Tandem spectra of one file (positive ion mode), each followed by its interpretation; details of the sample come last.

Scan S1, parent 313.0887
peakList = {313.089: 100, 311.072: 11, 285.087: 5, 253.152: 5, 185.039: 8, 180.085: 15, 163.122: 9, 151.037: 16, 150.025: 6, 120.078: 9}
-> Ion formula C12H18NaO8+; adduct and structure open. A better scan would help confirm this. Retention 45 s.

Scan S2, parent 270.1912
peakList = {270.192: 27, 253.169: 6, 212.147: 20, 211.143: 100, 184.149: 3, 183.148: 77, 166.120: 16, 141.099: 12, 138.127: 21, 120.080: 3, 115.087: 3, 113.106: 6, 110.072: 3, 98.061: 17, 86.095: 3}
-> Tentatively cyclo(L-Leu-Arg), CC(C)CC1NC(=O)C(CCCNC(=N)N)NC1=O or a related isomer (C12H23N5O2, [M+H]+). Likely class: Carboxylic acids and derivatives. Retention 52 s.
Candidates for C12H23N5O2 [M+H]+, with the chance of each: cyclo(L-Leu-Arg), CC(C)CC1NC(=O)C(CCCNC(=N)N)NC1=O: 36%; CCC(C)C1NC(=O)C(CCCNC(=N)N)NC1=O (in silico): 8%; none of these: 56%
Peak formulas, by exact mass: m/z 98.061 C5H8NO+; m/z 113.106 C6H13N2+; m/z 138.127 C9H16N+; m/z 183.148 C10H19N2O+; m/z 211.143 C11H19N2O2+; m/z 270.192 C12H24N5O2+ (precursor)

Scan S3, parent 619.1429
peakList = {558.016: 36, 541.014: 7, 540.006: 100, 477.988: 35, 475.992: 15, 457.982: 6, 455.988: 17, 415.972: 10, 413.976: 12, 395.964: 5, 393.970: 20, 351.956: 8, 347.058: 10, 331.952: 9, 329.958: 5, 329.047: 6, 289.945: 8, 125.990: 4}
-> Best ion formula, uncertain: C22H36KN4O10S2+. This ion alone may not settle the call. Much of the strong signal is not assigned to this ion. Retention 70 s.

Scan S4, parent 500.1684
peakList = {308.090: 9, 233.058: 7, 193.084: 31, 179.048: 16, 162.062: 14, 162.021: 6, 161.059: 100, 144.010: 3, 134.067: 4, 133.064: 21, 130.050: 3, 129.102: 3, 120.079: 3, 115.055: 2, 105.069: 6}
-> Tentatively S-sinapylglutathione, COc1cc(C=CCSCC(NC(=O)CCC(N)C(=O)O)C(=O)NCC(=O)O)cc(OC)c1O or a related isomer (C21H29N3O9S, [M+H]+). Retention 216 s.
Candidates for C21H29N3O9S [M+H]+, with the chance of each: S-sinapylglutathione, COc1cc(C=CCSCC(NC(=O)CCC(N)C(=O)O)C(=O)NCC(=O)O)cc(OC)c1O: 43%; sinapyl-glutathione, COc1cc(C=CCNC(CCC(=O)NC(CS)C(=O)NCC(=O)O)C(=O)O)cc(OC)c1O: 6%; none of these: 51%
Peak formulas, by exact mass: m/z 105.069 C8H9+; m/z 133.064 C9H9O+; m/z 161.059 C10H9O2+; m/z 162.021 C5H8NO3S+; m/z 193.084 C11H13O3+

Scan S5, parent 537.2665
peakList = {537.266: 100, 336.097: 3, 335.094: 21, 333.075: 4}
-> Best ion formula, uncertain: C28H41O10+. This ion alone may not settle the call. Retention 323 s.
Peak formulas, by exact mass: m/z 335.094 C13H19O10+; m/z 537.266 C28H41O10+ (precursor)

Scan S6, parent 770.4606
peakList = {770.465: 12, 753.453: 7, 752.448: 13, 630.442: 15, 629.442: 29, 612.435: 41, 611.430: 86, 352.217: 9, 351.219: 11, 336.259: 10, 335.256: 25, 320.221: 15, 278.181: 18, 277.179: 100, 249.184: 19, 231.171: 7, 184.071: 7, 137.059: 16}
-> Losses from the precursor: H2O to 752.448, C2H8NO4P to 629.442. No formula scored well. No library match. Retention 465 s.

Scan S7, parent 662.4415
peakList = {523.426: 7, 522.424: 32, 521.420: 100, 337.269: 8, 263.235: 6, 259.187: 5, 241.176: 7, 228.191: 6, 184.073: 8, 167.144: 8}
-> Best ion formula, uncertain: C34H65NO9P+. Retention 469 s.
Peak formulas, by exact mass: m/z 184.073 C5H15NO4P+; m/z 241.176 C14H25O3+; m/z 259.187 C14H27O4+; m/z 263.235 C18H31O+; m/z 337.269 C21H37O3+; m/z 521.420 C32H57O5+

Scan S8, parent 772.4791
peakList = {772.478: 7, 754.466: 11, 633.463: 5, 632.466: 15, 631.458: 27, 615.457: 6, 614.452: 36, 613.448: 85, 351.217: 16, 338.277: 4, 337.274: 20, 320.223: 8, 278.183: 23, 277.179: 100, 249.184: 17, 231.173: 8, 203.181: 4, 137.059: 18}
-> Tentatively the lipid PS 34:4;O (C40H70NO11P, [M+H]+). A better scan would help confirm this. Retention 485 s.
Peak formulas, by exact mass: m/z 137.059 C8H9O2+; m/z 231.173 C16H23O+; m/z 249.184 C16H25O2+; m/z 277.179 C17H25O3+; m/z 631.458 C38H63O7+; m/z 754.466 C40H69NO10P+; m/z 772.478 C40H71NO11P+ (precursor)

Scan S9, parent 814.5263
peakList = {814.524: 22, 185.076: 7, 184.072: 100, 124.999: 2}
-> Best ion formula, uncertain: C43H77NO11P+. Likely class: Glycerophospholipids. Retention 490 s.
Peak formulas, by exact mass: m/z 184.072 C5H15NO4P+; m/z 814.524 C43H77NO11P+ (precursor)

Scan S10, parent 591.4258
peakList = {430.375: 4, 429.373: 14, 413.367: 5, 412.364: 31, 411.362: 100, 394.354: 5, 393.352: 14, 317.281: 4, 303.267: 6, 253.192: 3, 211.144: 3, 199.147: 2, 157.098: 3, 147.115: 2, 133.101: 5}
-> Tentatively CCC(CCC(C)C1CCC2C3C(=O)C=C4CC(OC5OC(CO)C(O)C(O)C5O)CCC4(C)C3CCC12C)C(C)C or a related isomer (C35H58O7, [M+H]+). Retention 496 s.
Candidates for C35H58O7 [M+H]+, with the chance of each: CCC(CCC(C)C1CCC2C3C(=O)C=C4CC(OC5OC(CO)C(O)C(O)C5O)CCC4(C)C3CCC12C)C(C)C: 57%; none of these: 43%
Peak formulas, by exact mass: m/z 133.101 C10H13+; m/z 303.267 C21H35O+; m/z 317.281 C22H37O+; m/z 393.352 C29H45+; m/z 411.362 C29H47O+; m/z 429.373 C29H49O2+

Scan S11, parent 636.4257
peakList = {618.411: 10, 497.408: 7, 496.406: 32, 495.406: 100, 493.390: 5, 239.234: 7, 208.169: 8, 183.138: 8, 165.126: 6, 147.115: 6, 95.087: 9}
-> Ion formula C32H63NO9P+; adduct and structure open. Retention 504 s.

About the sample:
Source given for the study: food metagenome
Acquired on: maXis
Setting: solid material, frozen
Food category: food_source_plant
Method: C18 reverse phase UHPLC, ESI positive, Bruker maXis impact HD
Material: Cucumber_cooked_fat_added_in_cooking
Extract: ethanol-water (19:1)
Study: GFOP - Food - Beverage - Data set 1
